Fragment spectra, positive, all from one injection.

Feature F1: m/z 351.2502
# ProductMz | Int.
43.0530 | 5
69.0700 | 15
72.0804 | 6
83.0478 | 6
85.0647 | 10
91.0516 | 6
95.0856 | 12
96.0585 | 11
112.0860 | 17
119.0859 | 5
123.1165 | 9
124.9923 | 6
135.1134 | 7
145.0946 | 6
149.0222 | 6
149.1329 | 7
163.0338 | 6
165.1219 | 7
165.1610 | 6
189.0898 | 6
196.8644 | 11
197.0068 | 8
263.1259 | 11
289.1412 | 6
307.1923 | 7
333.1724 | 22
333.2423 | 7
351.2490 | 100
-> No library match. Formula: undetermined. By mass alone: 165.1219 C6H17N2O3+, 149.1329 C11H17+, 123.1165 C9H15+, 119.0859 C9H11+, 95.0856 C7H11+, 72.0804 C4H10N+, 69.0700 C5H9+, 43.0530 C3H7+.

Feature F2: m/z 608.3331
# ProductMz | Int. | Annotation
41.0386 | 6 | C3H5+
44.0498 | 5 | C2H6N+
71.0720 | 6 | 
86.0960 | 34 | C5H12N+
104.1067 | 61 | C5H14NO+
117.0701 | 7 | C9H9+
178.1218 | 5 | C11H16NO+
253.1904 | 7 | 
299.1352 | 5 | 
425.2639 | 20 | 
432.3096 | 11 | 
533.3070 | 5 | 
547.2665 | 4 | 
549.2556 | 100 | C27H43NaO8P+ (loss of C3H9N)
550.2626 | 11 | 
608.3326 | 68 | precursor
-> A weak lead: PC 22:4, C30H52NO8P, [M+Na]+. (p = 0.57).

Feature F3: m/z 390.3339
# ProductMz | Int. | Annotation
55.0541 | 30 | C4H7+
67.0542 | 55 | C5H7+
69.0691 | 11 | C5H9+
71.0858 | 11 | C5H11+
79.0528 | 20 | C6H7+
81.0692 | 22 | C6H9+
91.0545 | 19 | C7H7+
95.0856 | 38 | C7H11+
99.0443 | 46 | C5H7O2+
105.0671 | 13 | 
107.0859 | 12 | C8H11+
109.1004 | 11 | C8H13+
117.0699 | 14 | C9H9+
119.0853 | 41 | C9H11+
131.0824 | 21 | 
133.1001 | 13 | C10H13+
143.0844 | 11 | C11H11+
145.1004 | 13 | C11H13+
157.1029 | 24 | 
161.0934 | 13 | 
167.1053 | 11 | C10H15O2+
171.1152 | 11 | C13H15+
173.1280 | 12 | 
203.1780 | 18 | C15H23+
269.2253 | 22 | 
326.1324 | 11 | 
331.2640 | 34 | C22H35O2+ (loss of C3H9N)
390.3350 | 100 | precursor
-> A weak lead: FA 20:4 ester of choline, C25H44NO2, [M]+. (p = 0.69).

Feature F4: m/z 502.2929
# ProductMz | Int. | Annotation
86.0957 | 12 | C5H12N+
104.1067 | 100 | C5H14NO+
146.9556 | 5 | 
146.9803 | 7 | C2H5NaO4P+
273.2570 | 4 | C20H33+
290.1746 | 4 | 
443.2154 | 85 | C20H37NaO7P+ (loss of C3H9N)
502.2945 | 36 | precursor
-> Likely formula C23H46NO7P ([M+Na]+, ion C23H46NNaO7P+). Likely class: Glycerophospholipids. (p = 0.94).

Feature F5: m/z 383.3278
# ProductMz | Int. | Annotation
67.0549 | 4 | C5H7+
69.0696 | 10 | C5H9+
79.0520 | 5 | 
81.0706 | 7 | C6H9+
83.0850 | 4 | C6H11+
84.0809 | 100 | C5H10N+
121.1021 | 4 | C9H13+
123.1143 | 6 | 
130.0845 | 16 | 
133.1036 | 5 | 
135.1168 | 6 | C10H15+
137.1302 | 6 | 
147.1130 | 21 | C6H15N2O2+
161.1291 | 6 | C7H17N2O2+
177.1634 | 5 | C13H21+
189.1627 | 7 | C14H21+
199.1223 | 5 | 
215.1808 | 4 | 
235.1550 | 5 | 
253.1925 | 4 | C14H25N2O2+
293.2150 | 4 | 
299.2311 | 6 | C16H31N2O3+ (loss of C6H12)
320.2883 | 14 | 
365.3187 | 13 | 
383.3271 | 28 | precursor
-> Likely formula C22H42N2O3 ([M+H]+, ion C22H43N2O3+). Likely class: Carboxylic acids and derivatives. (p = 0.79).

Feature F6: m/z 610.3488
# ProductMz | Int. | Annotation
83.0851 | 6 | C6H11+
86.0959 | 19 | C5H12N+
104.1068 | 62 | C5H14NO+
107.0853 | 9 | C8H11+
146.9809 | 12 | C2H5NaO4P+
166.0867 | 4 | C9H12NO2+
231.0483 | 6 | 
274.2210 | 8 | 
312.2596 | 4 | 
317.2069 | 6 | C18H30NaO3+
328.1016 | 5 | 
333.1523 | 7 | 
427.2806 | 24 | 
428.2899 | 5 | 
443.2482 | 4 | 
514.2303 | 5 | 
533.2634 | 5 | 
551.2728 | 100 | C27H45NaO8P+ (loss of C3H9N)
552.2732 | 12 | 
608.3489 | 4 | 
610.3459 | 87 | precursor
-> Probably PC 22:3, C30H54NO8P, as [M+Na]+. (p = 0.81).

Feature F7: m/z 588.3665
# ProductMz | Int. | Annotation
104.1069 | 31 | C5H14NO+
184.0729 | 100 | C5H15NO4P+
570.3558 | 56 | C30H53NO7P+ (loss of H2O)
571.3602 | 6 | 
-> Likely formula C30H54NO8P ([M+H]+, ion C30H55NO8P+). (p = 0.89).

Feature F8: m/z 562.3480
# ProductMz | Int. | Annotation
86.0970 | 11 | C5H12N+
104.1070 | 100 | C5H14NO+
146.9803 | 4 | C2H5NaO4P+
184.0733 | 8 | 
333.2757 | 7 | C20H38NaO2+
503.2719 | 90 | C23H45NaO8P+ (loss of C3H9N)
504.2735 | 7 | 
544.3378 | 8 | C26H52NNaO7P+ (loss of H2O)
562.3427 | 60 | precursor
-> A weak lead: LPC 18:0;O, C26H54NO8P, [M+Na]+. (p = 0.86).

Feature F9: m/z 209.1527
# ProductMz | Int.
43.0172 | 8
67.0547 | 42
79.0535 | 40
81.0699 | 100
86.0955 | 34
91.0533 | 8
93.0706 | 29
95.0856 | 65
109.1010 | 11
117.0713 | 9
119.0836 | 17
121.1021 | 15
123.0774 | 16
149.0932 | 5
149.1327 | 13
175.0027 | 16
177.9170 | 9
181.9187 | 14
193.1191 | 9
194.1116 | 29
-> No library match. Formula: undetermined. Mass differences fit C2H4O2 to 149.1327. By mass alone: 149.1327 C11H17+, 121.1021 C9H13+, 109.1010 C8H13+, 95.0856 C7H11+, 93.0706 C7H9+, 86.0955 C5H12N+, 81.0699 C6H9+, 67.0547 C5H7+, 43.0172 C2H3O+.

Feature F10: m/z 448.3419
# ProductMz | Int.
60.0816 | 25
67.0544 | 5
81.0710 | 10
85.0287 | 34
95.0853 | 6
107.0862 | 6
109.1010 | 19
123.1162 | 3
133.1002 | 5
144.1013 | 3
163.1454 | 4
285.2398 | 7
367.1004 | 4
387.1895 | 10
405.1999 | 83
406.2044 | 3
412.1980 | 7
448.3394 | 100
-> The ion is C27H46NO4+.

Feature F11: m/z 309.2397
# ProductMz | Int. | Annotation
43.0542 | 58 | C3H7+
55.0541 | 65 | C4H7+
67.0538 | 62 | C5H7+
69.0699 | 78 | C5H9+
73.0647 | 28 | C4H9O+
79.0544 | 44 | C6H7+
81.0694 | 60 | C6H9+
83.0856 | 93 | C6H11+
91.0541 | 42 | C7H7+
93.0693 | 100 | C7H9+
95.0843 | 32 | C7H11+
105.0677 | 38 | 
107.0856 | 69 | C8H11+
109.0642 | 34 | C7H9O+
109.1005 | 77 | C8H13+
121.1012 | 53 | C9H13+
123.1160 | 67 | C9H15+
132.0878 | 30 | 
133.1010 | 59 | C10H13+
135.0803 | 35 | C9H11O+
139.1079 | 39 | 
149.1303 | 36 | 
157.1018 | 47 | C12H13+
159.1147 | 41 | 
161.1315 | 48 | C12H17+
175.1454 | 30 | 
277.2136 | 62 | C18H29O2+ (loss of CH4O)
309.2406 | 33 | precursor
-> Tentative composition C19H33O3+. (p = 0.54).

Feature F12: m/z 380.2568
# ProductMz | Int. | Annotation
56.0512 | 26 | 
57.0692 | 22 | C4H9+
60.0442 | 15 | C2H6NO+
69.0711 | 10 | 
71.0858 | 36 | C5H11+
76.0380 | 25 | C2H6NO2+
79.0535 | 24 | C6H7+
81.0698 | 11 | C6H9+
83.0859 | 44 | C6H11+
84.0800 | 16 | C5H10N+
91.0525 | 26 | 
93.0690 | 22 | C7H9+
95.0855 | 15 | C7H11+
96.0799 | 22 | C6H10N+
97.0101 | 14 | 
97.0652 | 13 | C6H9O+
107.0862 | 16 | C8H11+
109.1002 | 11 | C8H13+
151.1457 | 25 | 
264.2650 | 100 | 
282.2787 | 30 | C18H36NO+ (loss of H3PO4)
283.2032 | 12 | C13H32O4P+ (loss of C5H7NO)
308.0856 | 11 | 
345.2756 | 18 | 
348.2237 | 11 | 
362.2720 | 18 | 
366.1518 | 16 | 
380.2534 | 60 | precursor
-> Tentative composition C18H39NO5P+. (p = 0.85).

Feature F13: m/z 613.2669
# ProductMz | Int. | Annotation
61.0846 | 7 | 
82.0643 | 7 | C5H8N+
166.0858 | 8 | C9H12NO2+
182.0797 | 15 | 
184.0729 | 7 | 
238.1113 | 7 | 
251.1157 | 10 | C16H15N2O+
253.0984 | 13 | C15H13N2O2+
267.1679 | 9 | 
283.1046 | 20 | 
295.1051 | 70 | 
297.1226 | 17 | C17H17N2O3+
299.1307 | 10 | 
301.1543 | 5 | C17H21N2O3+
307.0283 | 12 | C11H7N4O7+
313.1315 | 5 | C21H17N2O+
315.1668 | 17 | C13H23N4O5+
327.1334 | 15 | C18H19N2O4+
446.1686 | 5 | C25H24N3O5+
450.1209 | 8 | 
463.1945 | 6 | 
522.2206 | 7 | C28H32N3O7+ (loss of C6H5N)
537.2459 | 19 | 
553.2029 | 5 | C31H29N4O6+ (loss of C3H8O)
581.2360 | 100 | C33H33N4O6+ (loss of CH4O)
582.2427 | 15 | 
595.3576 | 7 | 
613.2751 | 25 | 
-> Likely formula C34H36N4O7 ([M+H]+, ion C34H37N4O7+). Likely class: Tetrapyrroles and derivatives. (p = 0.73).

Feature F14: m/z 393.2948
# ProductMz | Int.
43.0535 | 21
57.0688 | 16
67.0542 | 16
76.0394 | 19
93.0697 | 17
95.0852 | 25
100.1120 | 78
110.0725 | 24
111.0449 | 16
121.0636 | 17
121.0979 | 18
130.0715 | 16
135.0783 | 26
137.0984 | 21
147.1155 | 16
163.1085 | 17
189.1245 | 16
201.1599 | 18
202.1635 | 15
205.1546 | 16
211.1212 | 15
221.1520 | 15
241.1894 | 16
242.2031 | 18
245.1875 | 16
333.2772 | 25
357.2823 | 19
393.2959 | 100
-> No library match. Formula: undetermined. By mass alone: 111.0449 C6H7O2+, 100.1120 C6H14N+, 95.0852 C7H11+, 93.0697 C7H9+, 76.0394 C2H6NO2+, 67.0542 C5H7+, 57.0688 C4H9+, 43.0535 C3H7+.

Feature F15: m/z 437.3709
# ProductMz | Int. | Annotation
41.0388 | 4 | C3H5+
69.0711 | 7 | 
74.0958 | 5 | C4H12N+
83.0859 | 8 | C6H11+
107.0527 | 4 | 
128.0356 | 4 | 
135.1168 | 6 | C10H15+
137.0969 | 5 | C9H13O+
159.1171 | 7 | C12H15+
183.1135 | 8 | C9H15N2O2+
184.0702 | 9 | 
193.1559 | 5 | 
210.1836 | 100 | C13H24NO+
219.1348 | 5 | 
224.1983 | 4 | 
227.1730 | 4 | 
227.2110 | 44 | C13H27N2O+
250.2136 | 5 | 
265.1815 | 7 | 
287.1995 | 6 | 
333.1296 | 4 | 
347.2643 | 4 | 
379.2776 | 8 | 
383.2936 | 6 | 
384.2627 | 4 | 
402.2755 | 6 | 
405.2643 | 5 | 
-> The ion is C26H49N2O3+. A better scan would help confirm this. (p = 0.94).

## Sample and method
Sample origin: Homo sapiens
Mass spectrometer: 6545 Q-TOF LC/MS
Dataset: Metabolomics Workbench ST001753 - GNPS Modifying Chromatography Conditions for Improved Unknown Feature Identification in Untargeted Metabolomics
Keywords: GNPS
